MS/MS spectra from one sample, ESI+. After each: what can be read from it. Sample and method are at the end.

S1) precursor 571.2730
{"data": {"116.0723": 12,"129.0975": 4,"185.0571": [11, "C8H5N6+"],"185.1637": [38, "C10H21N2O+"],"187.1065": [100, "C8H15N2O3+"],"188.1098": 9,"197.1261": 5,"201.1254": [4, "C14H17O+"],"213.1603": [22, "C11H21N2O2+"],"214.1606": 5,"217.1306": 8,"226.1189": 7,"227.1042": 5,"229.1552": [6, "C11H21N2O3+"],"240.0991": 10,"242.0769": 4,"244.1293": 13,"258.1093": 14,"259.1175": 5,"268.0926": [63, "C11H14N3O5+"],"269.0970": 10,"286.1040": 30,"328.2185": 8,"331.1621": 13,"339.1685": 7,"367.1611": 11,"368.1665": 6,"428.2110": [12, "C18H30N5O7+ (C6H9NO3 lost)"]}}
Ion C24H39N6O10+, likely [M+H]+ of C24H38N6O10; structure open. A better scan would help confirm this. Retention time: 126 s.

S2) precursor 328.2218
{"data": {"86.0960": [13, "C5H12N+"],"116.0700": [13, "C5H10NO2+"],"129.1018": 4,"183.1473": [16, "C10H19N2O+ (C6H11NO3 lost)"],"185.1620": 12,"229.1538": [100, "C11H21N2O3+ (C5H9NO lost)"],"230.1588": 13,"244.1642": [6, "C11H22N3O3+ (C5H8O lost)"]}}
[M+H]+ of C16H29N3O4; a weak lead is Diprotin B, CC(C)CC(NC(=O)C1CCCN1C(=O)C(N)C(C)C)C(=O)O or something close to it. Retention time: 153 s.
Chance of each structure for C16H29N3O4 [M+H]+: Diprotin B, CC(C)CC(NC(=O)C1CCCN1C(=O)C(N)C(C)C)C(=O)O (0.26); CCC(C)C(NC(=O)C1CCCN1C(=O)C(N)C(C)C)C(=O)O (0.14); something else (0.60)

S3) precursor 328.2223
{"data": {"86.0927": 36,"87.0959": 5,"114.0965": 5,"115.0506": 3,"116.0688": [100, "C5H10NO2+"],"117.0716": 3,"120.0656": 3,"129.0988": 5,"130.0656": 3,"141.0965": 5,"155.0877": 3,"156.0733": 3,"167.1174": [6, "C9H15N2O+ (C7H15NO3 lost)"],"180.1345": 3,"181.0954": 4,"185.1633": [92, "C10H21N2O+ (C6H9NO3 lost)"],"186.1661": 12,"200.1012": 3,"211.1080": [5, "C10H15N2O3+ (C6H15NO lost)"],"213.1572": [9, "C11H21N2O2+ (C5H9NO2 lost)"],"223.1044": 3,"229.1540": [5, "C11H21N2O3+ (C5H9NO lost)"],"230.1590": 5,"240.1423": 3,"293.0935": 4,"296.0904": 4}}
[M+H]+ of C16H29N3O4; a weak lead is Ile-Val-Pro, CCC(C)C(N)C(=O)NC(C(=O)N1CCCC1C(=O)O)C(C)C or something close to it. Class: Carboxylic acids and derivatives. Retention time: 119 s.
Chance of each structure for C16H29N3O4 [M+H]+: Val-Leu-Pro, CC(C)CC(NC(=O)C(N)C(C)C)C(=O)N1CCCC1C(=O)O (0.29); Val-Ile-Pro, CCC(C)C(NC(=O)C(N)C(C)C)C(=O)N1CCCC1C(=O)O (0.14); Ile-Val-Pro, CCC(C)C(N)C(=O)NC(C(=O)N1CCCC1C(=O)O)C(C)C (0.06); Leu-Val-Pro, CC(C)CC(N)C(=O)NC(C(=O)N1CCCC1C(=O)O)C(C)C (0.05); something else (0.46)

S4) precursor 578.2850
{"data": {"120.0453": 5,"130.0848": [5, "C6H12NO2+"],"167.0801": [7, "C8H11N2O2+"],"175.1060": [9, "C7H15N2O3+"],"181.0957": [6, "C9H13N2O2+"],"185.0911": [25, "C8H13N2O3+"],"195.0760": [5, "C9H11N2O3+"],"203.1021": [15, "C8H15N2O4+"],"217.0995": 5,"224.1014": [5, "C10H14N3O3+"],"229.1539": [100, "C11H21N2O3+"],"230.1568": 12,"245.0967": 5,"259.0737": 13,"267.1335": [9, "C13H19N2O4+"],"268.1297": 18,"286.1385": [5, "C12H20N3O5+"],"288.1013": 6,"306.1091": 5,"312.1917": 20,"332.1264": [21, "C13H22N3O5S+"],"350.1368": [19, "C13H24N3O6S+"],"358.1779": 10,"376.1889": 26,"377.1932": 5,"428.2130": 6,"514.2864": 19,"515.2894": 7}}
Ion C24H44N5O9S+, likely [M+H]+ of C24H43N5O9S; structure open. Retention time: 138 s.

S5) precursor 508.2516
{"data": {"86.0940": 4,"110.0700": [99, "C5H8N3+"],"111.0714": 9,"138.0653": [5, "C6H8N3O+"],"156.0757": [8, "C6H10N3O2+"],"166.0598": 4,"181.1076": 6,"209.1025": 18,"210.1068": 3,"213.1228": [4, "C10H17N2O3+"],"223.1542": 4,"227.0811": [5, "C13H11N2O2+"],"227.1132": 100,"228.1155": 9,"234.1233": [4, "C12H16N3O2+"],"237.0965": 5,"251.1515": 4,"254.1480": [5, "C12H20N3O3+"],"373.1945": 6,"391.2066": [59, "C18H27N6O4+ (C4H7NO3 lost)"],"392.2094": 11,"401.1895": 3,"419.2025": [35, "C19H27N6O5+ (C3H7NO2 lost)"],"420.2026": 8,"437.2125": [7, "C19H29N6O6+ (C3H5NO lost)"],"490.2374": [8, "C22H32N7O6+ (H2O lost)"],"508.2489": [80, "C22H34N7O7+ precursor"]}}
Ion C22H34N7O7+, likely [M+H]+ of C22H33N7O7; structure open. Class: Polypeptides. Retention time: 129 s.
Chance of each structure for C22H33N7O7 [M+H]+: CC(C)CC(NC(=O)CNC(=O)C1CCC(=O)N1)C(=O)NC(Cc1cnc[nH]1)C(=O)NC(C)C(=O)O (in silico) (0.12); CCC(C)C(NC(=O)CNC(=O)C1CCC(=O)N1)C(=O)NC(Cc1cnc[nH]1)C(=O)NC(C)C(=O)O (in silico) (0.07); something else (0.81)

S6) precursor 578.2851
{"data": {"120.0454": 5,"155.0805": [5, "C7H11N2O2+"],"167.0803": [8, "C8H11N2O2+"],"175.1053": 8,"181.0965": [7, "C9H13N2O2+"],"185.0908": [26, "C8H13N2O3+"],"203.1022": [14, "C8H15N2O4+"],"217.1328": [6, "C13H17N2O+"],"224.1016": [6, "C10H14N3O3+"],"229.1536": [100, "C11H21N2O3+"],"230.1567": 15,"245.0931": 8,"259.0736": 17,"267.1337": 13,"268.1288": [17, "C12H18N3O4+"],"286.1383": 8,"288.1011": 6,"312.1900": [22, "C15H26N3O4+"],"331.1611": 7,"332.1262": [22, "C13H22N3O5S+"],"350.1366": [20, "C13H24N3O6S+"],"358.1758": 10,"376.1882": [30, "C16H30N3O5S+"],"377.1917": 6,"428.2157": 7,"496.2743": 6,"514.2834": 22,"515.2946": 5}}
Ion C24H44N5O9S+, likely [M+H]+ of C24H43N5O9S; structure open. Retention time: 136 s.

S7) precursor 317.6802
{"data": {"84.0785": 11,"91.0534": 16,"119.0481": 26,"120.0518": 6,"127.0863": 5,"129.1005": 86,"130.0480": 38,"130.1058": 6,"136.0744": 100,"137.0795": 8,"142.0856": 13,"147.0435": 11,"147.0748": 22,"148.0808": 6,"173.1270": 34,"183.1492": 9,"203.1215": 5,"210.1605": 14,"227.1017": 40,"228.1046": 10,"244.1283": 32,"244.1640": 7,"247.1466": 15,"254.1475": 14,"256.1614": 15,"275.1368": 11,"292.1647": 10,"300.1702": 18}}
Unassigned. Retention time: 131 s.

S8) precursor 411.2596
{"data": {"116.0683": 16,"171.1461": 11,"213.1225": [100, "C10H17N2O3+ (C10H18N2O2 lost)"],"214.1254": 11}}
Likely CC(C)C(N)C(=O)NC(C(=O)N1CCCC1C(=O)N1CCCC1C(=O)O)C(C)C or a close isomer (C20H34N4O5, [M+H]+). Class: Polypeptides. Retention time: 140 s.
Chance of each structure for C20H34N4O5 [M+H]+: CC(C)C(N)C(=O)NC(C(=O)N1CCCC1C(=O)N1CCCC1C(=O)O)C(C)C (0.77); something else (0.23)

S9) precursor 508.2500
{"data": {"86.0944": 8,"110.0691": 96,"111.0729": 8,"138.0639": 4,"156.0746": 7,"166.0604": [5, "C7H8N3O2+"],"181.1057": [5, "C7H17O5+"],"209.1038": 19,"223.1548": 7,"227.1132": 87,"228.1176": 11,"251.1515": 3,"254.1499": 4,"373.1958": 3,"391.2088": [50, "C18H27N6O4+ (C4H7NO3 lost)"],"392.2108": 12,"419.2059": 36,"420.2069": 8,"437.2154": 8,"490.2418": [6, "C22H32N7O6+ (H2O lost)"],"508.2528": [100, "C22H34N7O7+ precursor"]}}
Ion C22H34N7O7+, likely [M+H]+ of C22H33N7O7; structure open. Class: Polypeptides. Retention time: 130 s.
Chance of each structure for C22H33N7O7 [M+H]+: CC(C)CC(NC(=O)CNC(=O)C1CCC(=O)N1)C(=O)NC(Cc1cnc[nH]1)C(=O)NC(C)C(=O)O (in silico) (0.12); CCC(C)C(NC(=O)CNC(=O)C1CCC(=O)N1)C(=O)NC(Cc1cnc[nH]1)C(=O)NC(C)C(=O)O (in silico) (0.07); something else (0.81)

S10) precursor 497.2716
{"data": {"127.0854": [21, "C6H11N2O+"],"133.0605": [6, "C4H9N2O3+"],"155.0800": [30, "C7H11N2O2+"],"213.0841": 14,"230.1124": [100, "C9H16N3O4+"],"231.1145": 12,"240.1696": [4, "C12H22N3O2+"],"250.1543": 4}}
[M+H]+ of C22H36N6O7; a weak lead is CCC(C)C(NC(=O)C1CCCN1C(=O)CN)C(=O)N1CCCC1C(=O)NC(CC(N)=O)C(=O)O or something close to it. Class: Polypeptides. Retention time: 137 s.
Chance of each structure for C22H36N6O7 [M+H]+: CCC(C)C(NC(=O)C1CCCN1C(=O)CN)C(=O)N1CCCC1C(=O)NC(CC(N)=O)C(=O)O (0.30); CC(C)CC(NC(=O)C1CCCN1C(=O)CN)C(=O)N1CCCC1C(=O)NC(CC(N)=O)C(=O)O (in silico) (0.10); something else (0.60)

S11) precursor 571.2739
{"data": {"185.0536": 13,"187.1066": [100, "C8H15N2O3+"],"188.1103": 16,"201.1224": [4, "C9H17N2O3+"],"226.1167": 3,"240.0973": [12, "C10H14N3O4+"],"244.1275": [4, "C10H18N3O4+"],"245.1319": 3,"258.1071": [12, "C10H16N3O5+"],"268.0919": [58, "C11H14N3O5+"],"269.0945": 6,"286.1015": [32, "C11H16N3O6+"],"286.1770": 4,"287.1070": 6,"339.1630": 7,"357.1743": 4,"367.1590": 18,"368.1643": 3,"385.1703": [5, "C16H25N4O7+ (C8H14N2O3 lost)"],"428.2138": 4}}
Ion C24H39N6O10+, likely [M+H]+ of C24H38N6O10; structure open. Retention time: 121 s.

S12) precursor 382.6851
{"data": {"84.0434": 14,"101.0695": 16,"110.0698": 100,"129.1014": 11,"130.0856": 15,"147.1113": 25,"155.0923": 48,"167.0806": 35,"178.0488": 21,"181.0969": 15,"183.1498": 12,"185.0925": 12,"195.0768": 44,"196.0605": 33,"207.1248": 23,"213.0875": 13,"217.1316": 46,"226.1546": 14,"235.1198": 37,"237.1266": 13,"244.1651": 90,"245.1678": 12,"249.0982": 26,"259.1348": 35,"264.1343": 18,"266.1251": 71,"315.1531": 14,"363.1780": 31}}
Low-mass fragments fit 147.1113 C6H15N2O2+, 101.0695 C4H9N2O+. Retention time: 153 s.

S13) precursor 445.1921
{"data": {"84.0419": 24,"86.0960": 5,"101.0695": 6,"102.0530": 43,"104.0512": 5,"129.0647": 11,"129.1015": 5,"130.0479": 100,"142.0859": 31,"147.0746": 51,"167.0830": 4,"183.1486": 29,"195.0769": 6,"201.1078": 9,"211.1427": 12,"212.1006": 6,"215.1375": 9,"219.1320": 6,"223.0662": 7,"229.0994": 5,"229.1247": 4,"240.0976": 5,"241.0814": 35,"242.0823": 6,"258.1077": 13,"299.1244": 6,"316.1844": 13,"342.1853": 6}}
Low-mass fragments fit 147.0746 C5H11N2O3+, 101.0695 C4H9N2O+, 86.0960 C5H12N+. Retention time: 142 s.

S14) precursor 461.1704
{"data": {"84.0437": [11, "C4H6NO+"],"86.0971": [8, "C5H12N+"],"90.0561": 9,"102.0539": [34, "C4H8NO2+"],"129.0991": 12,"130.0492": [46, "C5H8NO3+"],"142.0824": 11,"144.0657": [10, "C6H10NO3+"],"147.0763": [47, "C5H11N2O3+"],"155.0830": 9,"167.0511": [11, "C9H11OS+"],"167.0807": [100, "C8H11N2O2+"],"168.0831": 8,"183.1161": [8, "C14H15+"],"187.1069": [8, "C8H15N2O3+"],"187.1409": 9,"195.0769": [9, "C9H11N2O3+"],"197.1284": [10, "C10H17N2O2+"],"201.0867": [46, "C8H13N2O4+"],"202.0901": 9,"212.0832": [9, "C9H14N3OS+"],"213.0881": 8,"215.0842": 17,"217.0788": [11, "C12H13N2S+"],"229.1153": [9, "C10H17N2O4+"],"241.0820": 19,"243.0753": 16,"258.1058": 22}}
Ion C18H29N4O8S+, likely [M+H]+ of C18H28N4O8S; structure open. A better scan would help confirm this. Retention time: 141 s.
Chance of each structure for C18H28N4O8S [M+H]+: CSCCC(NC(=O)C1CCC(=O)N1)C(=O)NC(CCC(=O)O)C(=O)NC(C)C(=O)O (in silico) (0.11); something else (0.89)

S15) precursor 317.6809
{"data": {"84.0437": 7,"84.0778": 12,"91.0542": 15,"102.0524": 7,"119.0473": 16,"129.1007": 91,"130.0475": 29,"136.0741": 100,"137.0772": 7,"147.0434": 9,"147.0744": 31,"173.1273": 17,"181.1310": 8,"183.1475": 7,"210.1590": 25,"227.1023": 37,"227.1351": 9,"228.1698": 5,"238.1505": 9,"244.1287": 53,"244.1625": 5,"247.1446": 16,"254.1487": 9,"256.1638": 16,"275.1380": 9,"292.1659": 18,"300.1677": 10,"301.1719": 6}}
Low-mass fragments fit 91.0542 C7H7+, 84.0437 C4H6NO+. Retention time: 132 s.

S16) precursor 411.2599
{"data": {"116.0688": 15,"129.1024": [5, "C6H13N2O+"],"171.1485": [9, "C9H19N2O+"],"213.1221": [100, "C10H17N2O3+ (C10H18N2O2 lost)"],"214.1236": 10}}
Likely CC(C)C(N)C(=O)NC(C(=O)N1CCCC1C(=O)N1CCCC1C(=O)O)C(C)C or a close isomer (C20H34N4O5, [M+H]+). Class: Polypeptides. Retention time: 139 s.
Chance of each structure for C20H34N4O5 [M+H]+: CC(C)C(N)C(=O)NC(C(=O)N1CCCC1C(=O)N1CCCC1C(=O)O)C(C)C (0.77); something else (0.23)

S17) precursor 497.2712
{"data": {"86.0964": 3,"127.0851": [19, "C6H11N2O+"],"133.0604": [9, "C4H9N2O3+"],"155.0807": [35, "C7H11N2O2+"],"213.0862": 15,"230.1126": [100, "C9H16N3O4+"],"231.1158": 12,"240.1709": 5,"250.1571": 3}}
[M+H]+ of C22H36N6O7; a weak lead is CCC(C)C(NC(=O)C1CCCN1C(=O)CN)C(=O)N1CCCC1C(=O)NC(CC(N)=O)C(=O)O or something close to it. Class: Polypeptides. Retention time: 139 s.
Chance of each structure for C22H36N6O7 [M+H]+: CCC(C)C(NC(=O)C1CCCN1C(=O)CN)C(=O)N1CCCC1C(=O)NC(CC(N)=O)C(=O)O (0.30); CC(C)CC(NC(=O)C1CCCN1C(=O)CN)C(=O)N1CCCC1C(=O)NC(CC(N)=O)C(=O)O (in silico) (0.10); something else (0.60)

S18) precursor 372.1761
{"data": {"84.0413": 25,"85.0434": 3,"86.0964": [23, "C5H12N+"],"98.0951": 3,"102.0552": [26, "C4H8NO2+"],"110.0677": 4,"113.0706": 3,"129.0635": 7,"129.0994": 11,"130.0482": [34, "C5H8NO3+"],"131.0528": 4,"136.0755": [5, "C8H10NO+"],"141.0664": [8, "C6H9N2O2+"],"142.0684": 3,"148.0592": [44, "C5H10NO4+"],"152.1036": [5, "C4H14N3O3+"],"153.1124": 3,"197.1273": [100, "C10H17N2O2+ (C6H9NO5 lost)"],"198.1266": [8, "C14H16N+ (C2H10N2O7 lost)"],"199.1126": 4,"211.0948": [4, "C11H15O4+ (C5H11N3O3 lost)"],"215.1396": [18, "C10H19N2O3+ (C6H7NO4 lost)"],"235.0820": 3}}
Ion C16H26N3O7+, likely [M+H]+ of C16H25N3O7; structure open. Class: Polypeptides. Retention time: 140 s.
Chance of each structure: CC(C)CC(NC(=O)C1CCC(=O)N1)C(=O)NC(CCC(=O)O)C(=O)O as [M+H]+ (in silico) (0.15); Glu-Leu-Glu, CC(C)CC(NC(=O)C(N)CCC(=O)O)C(=O)NC(CCC(=O)O)C(=O)O as [M+H-H2O]+ (0.10); something else (0.75)

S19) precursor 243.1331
{"data": {"84.0425": 100,"84.0659": 8,"86.0964": [38, "C5H12N+ (C6H7NO4 lost)"],"98.0855": 7,"101.9101": 6,"102.0890": 5,"110.0696": 7,"113.0715": [6, "C5H9N2O+ (C6H10O3 lost)"],"113.1040": 13,"120.0823": 15,"123.1141": 6,"124.1131": 8,"129.0656": [58, "C5H9N2O2+ (C6H10O2 lost)"],"130.0615": 20,"138.0887": 6,"139.0534": 6,"140.0761": 6,"141.0847": 5,"141.0993": 10,"142.1073": 5,"169.0753": 5,"169.1297": 8,"179.1634": 7,"180.1072": 9,"197.1274": [67, "C10H17N2O2+ (CH2O2 lost)"],"198.1293": 18,"211.1598": 6,"225.1215": [7, "C11H17N2O3+ (H2O lost)"]}}
Ion C11H19N2O4+, likely [M+H]+ of C11H18N2O4; structure open. Class: Carboxylic acids and derivatives. Retention time: 126 s.

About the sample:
Species: Staphylococcus aureus
MS platform: impact
Sample metadata: time: 2.5 h; strain: LAC; method: positive polarity, MS2; medium: CA-MHB
Project: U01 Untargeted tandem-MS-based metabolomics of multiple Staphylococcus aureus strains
